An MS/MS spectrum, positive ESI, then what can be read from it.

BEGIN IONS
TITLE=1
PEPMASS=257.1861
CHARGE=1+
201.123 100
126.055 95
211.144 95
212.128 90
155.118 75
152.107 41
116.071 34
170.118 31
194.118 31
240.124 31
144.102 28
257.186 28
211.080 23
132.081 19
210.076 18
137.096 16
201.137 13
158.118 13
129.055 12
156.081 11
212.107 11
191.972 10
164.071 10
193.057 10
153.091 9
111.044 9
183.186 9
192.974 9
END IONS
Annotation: Best ion formula, uncertain: C13H25N2O3+. Confidence 0.79. Elutes at 2.9 min.
Annotated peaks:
111.044: C6H7O2+
116.071: C5H10NO2+
126.055: C6H8NO2+
129.055: C6H9O3+
132.081: C9H10N+
137.096: C9H13O+
144.102: C7H14NO2+
152.107: C9H14NO+
153.091: C9H13O2+
155.118: C8H15N2O+
158.118: C8H16NO2+ (loss of C5H9NO)
170.118: C9H16NO2+ (loss of C4H9NO)
183.186: C11H23N2+ (loss of C2H2O3)
194.118: C11H16NO2+ (loss of C2H9NO)
201.123: C9H17N2O3+ (loss of C4H8)
211.144: C11H19N2O2+ (loss of C2H6O)
212.128: C11H18NO3+ (loss of C2H7N)
257.186: C13H25N2O3+ (precursor)

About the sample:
Species: Chitinophaga sp. YR573
Acquired on: Q Exactive
Sample: medium: R2A; strain: Chitinophaga sp. YR573; material: culture supernatant; extract: methanol-water (1:1); method: C18 reverse phase, positive mode, Q Exactive
Data set: Populus trees 153 microbial isolates
